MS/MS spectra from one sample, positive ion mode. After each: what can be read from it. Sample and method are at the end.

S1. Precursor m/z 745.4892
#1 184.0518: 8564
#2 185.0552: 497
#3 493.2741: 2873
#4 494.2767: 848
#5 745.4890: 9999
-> Candidate ion formulas, none certain: C35H75N2O10P2+ (93% of fragment height). Retention time: 549 s.

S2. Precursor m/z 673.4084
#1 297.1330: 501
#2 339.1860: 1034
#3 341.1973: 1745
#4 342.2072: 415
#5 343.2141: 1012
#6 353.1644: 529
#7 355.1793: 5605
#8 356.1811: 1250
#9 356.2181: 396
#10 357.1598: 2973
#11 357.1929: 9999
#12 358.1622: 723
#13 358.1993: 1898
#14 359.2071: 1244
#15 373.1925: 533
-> Ion formula C40H58NaO7+; adduct and structure open. Another ion of the same compound would help confirm this. Retention time: 199 s.

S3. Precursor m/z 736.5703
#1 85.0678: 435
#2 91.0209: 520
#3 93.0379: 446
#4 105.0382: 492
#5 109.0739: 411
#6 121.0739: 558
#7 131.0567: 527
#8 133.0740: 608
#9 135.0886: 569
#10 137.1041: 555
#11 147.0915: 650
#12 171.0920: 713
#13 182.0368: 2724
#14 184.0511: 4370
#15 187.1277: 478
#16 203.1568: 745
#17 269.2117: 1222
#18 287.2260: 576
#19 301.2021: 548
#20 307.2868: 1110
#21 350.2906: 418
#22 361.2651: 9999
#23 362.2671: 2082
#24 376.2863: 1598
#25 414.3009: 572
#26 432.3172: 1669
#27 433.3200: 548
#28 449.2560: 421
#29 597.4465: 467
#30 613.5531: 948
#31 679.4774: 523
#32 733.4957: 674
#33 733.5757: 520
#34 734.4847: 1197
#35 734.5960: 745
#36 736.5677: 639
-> By mass alone: 171.0920 C11H11N2+, 147.0915 C9H11N2+. Retention time: 585 s.

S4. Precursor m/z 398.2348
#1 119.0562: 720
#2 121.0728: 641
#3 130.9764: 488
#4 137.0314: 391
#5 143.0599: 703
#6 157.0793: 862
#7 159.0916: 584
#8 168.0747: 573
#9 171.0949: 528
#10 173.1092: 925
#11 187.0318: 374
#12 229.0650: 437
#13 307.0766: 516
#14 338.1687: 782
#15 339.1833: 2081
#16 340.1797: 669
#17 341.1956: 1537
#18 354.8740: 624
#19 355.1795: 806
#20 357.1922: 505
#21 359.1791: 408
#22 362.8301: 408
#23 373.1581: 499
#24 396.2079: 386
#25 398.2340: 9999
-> By mass alone: 159.0916 C10H11N2+, 143.0599 C9H7N2+. Possible markers: 159.0916 (tryptophan immonium). Retention time: 246 s.

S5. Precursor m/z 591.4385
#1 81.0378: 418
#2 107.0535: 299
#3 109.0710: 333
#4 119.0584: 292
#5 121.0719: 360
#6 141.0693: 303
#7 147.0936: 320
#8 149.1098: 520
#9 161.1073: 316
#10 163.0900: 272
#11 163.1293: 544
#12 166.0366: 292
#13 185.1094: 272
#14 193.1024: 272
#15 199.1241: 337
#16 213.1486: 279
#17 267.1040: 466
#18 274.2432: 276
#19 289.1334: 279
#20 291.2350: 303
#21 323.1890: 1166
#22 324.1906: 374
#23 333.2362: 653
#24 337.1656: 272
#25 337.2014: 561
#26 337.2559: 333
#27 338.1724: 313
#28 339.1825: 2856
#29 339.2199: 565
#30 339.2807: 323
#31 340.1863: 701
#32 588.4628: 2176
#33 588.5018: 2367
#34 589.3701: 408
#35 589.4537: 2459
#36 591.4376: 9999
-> By mass alone: 161.1073 C10H13N2+, 141.0693 C11H9+. Retention time: 611 s.

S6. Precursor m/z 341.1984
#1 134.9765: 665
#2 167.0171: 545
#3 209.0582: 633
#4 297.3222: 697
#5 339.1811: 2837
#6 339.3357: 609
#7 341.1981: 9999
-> Candidate ion formulas, none certain: C19H25N4O2+ (44% of fragment height). Retention time: 716 s.

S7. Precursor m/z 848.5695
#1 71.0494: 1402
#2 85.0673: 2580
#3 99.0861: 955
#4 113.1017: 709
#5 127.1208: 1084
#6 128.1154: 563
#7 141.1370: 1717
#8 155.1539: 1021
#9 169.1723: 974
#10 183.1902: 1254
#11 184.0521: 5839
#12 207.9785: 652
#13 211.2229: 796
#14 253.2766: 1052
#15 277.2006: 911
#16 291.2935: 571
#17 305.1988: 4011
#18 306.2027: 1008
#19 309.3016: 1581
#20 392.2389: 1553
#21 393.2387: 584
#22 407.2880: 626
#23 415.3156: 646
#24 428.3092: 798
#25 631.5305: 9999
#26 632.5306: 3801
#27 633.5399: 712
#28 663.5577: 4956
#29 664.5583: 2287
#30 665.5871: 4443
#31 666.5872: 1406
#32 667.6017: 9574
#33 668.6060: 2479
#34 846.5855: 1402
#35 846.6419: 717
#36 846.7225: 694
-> By mass alone: 155.1539 C9H19N2+, 71.0494 C4H7O+. Retention time: 569 s.

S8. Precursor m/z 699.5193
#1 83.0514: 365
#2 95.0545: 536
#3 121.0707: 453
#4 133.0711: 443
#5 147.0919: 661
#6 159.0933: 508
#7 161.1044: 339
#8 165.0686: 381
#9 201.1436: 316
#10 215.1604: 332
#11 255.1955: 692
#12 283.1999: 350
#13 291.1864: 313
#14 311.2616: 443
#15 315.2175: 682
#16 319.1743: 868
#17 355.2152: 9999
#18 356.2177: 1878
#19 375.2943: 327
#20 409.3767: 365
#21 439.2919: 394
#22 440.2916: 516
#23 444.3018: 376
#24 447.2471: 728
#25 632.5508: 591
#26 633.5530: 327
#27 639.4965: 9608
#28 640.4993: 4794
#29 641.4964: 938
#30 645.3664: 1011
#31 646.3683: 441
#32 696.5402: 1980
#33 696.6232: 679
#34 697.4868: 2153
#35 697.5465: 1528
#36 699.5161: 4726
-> Neutral losses: C2H4O2 to 639.4965. By mass alone: 147.0919 C9H11N2+. Retention time: 631 s.

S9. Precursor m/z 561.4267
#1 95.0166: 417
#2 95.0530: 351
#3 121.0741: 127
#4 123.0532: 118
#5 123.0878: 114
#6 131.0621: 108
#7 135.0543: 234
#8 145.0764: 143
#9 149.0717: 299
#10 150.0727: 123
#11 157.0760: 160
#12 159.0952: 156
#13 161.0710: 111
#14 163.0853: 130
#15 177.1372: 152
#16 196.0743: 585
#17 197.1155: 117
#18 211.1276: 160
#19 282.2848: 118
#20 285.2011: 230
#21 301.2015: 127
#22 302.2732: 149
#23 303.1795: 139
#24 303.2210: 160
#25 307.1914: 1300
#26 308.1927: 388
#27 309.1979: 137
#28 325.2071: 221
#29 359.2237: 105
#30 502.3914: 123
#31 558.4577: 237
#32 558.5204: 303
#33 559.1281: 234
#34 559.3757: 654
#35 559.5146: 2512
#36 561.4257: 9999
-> By mass alone: 157.0760 C10H9N2+, 145.0764 C9H9N2+. Retention time: 638 s.

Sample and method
Source: Sarcophyton glaucum
Instrument: maXis
Study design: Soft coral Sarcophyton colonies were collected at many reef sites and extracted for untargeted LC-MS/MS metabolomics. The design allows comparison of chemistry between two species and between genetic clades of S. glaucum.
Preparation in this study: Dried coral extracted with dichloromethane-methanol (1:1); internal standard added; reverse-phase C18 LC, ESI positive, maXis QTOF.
Sample: genotype: clade F; material: soft coral tissue, dried; extract: dichloromethane-methanol (1:1); latitude and longitude as deposited: 7.54 N, 134.47 E; method: C18 reverse phase, ESI positive, maXis
Dataset: Sarcophyton coral samples from Palau
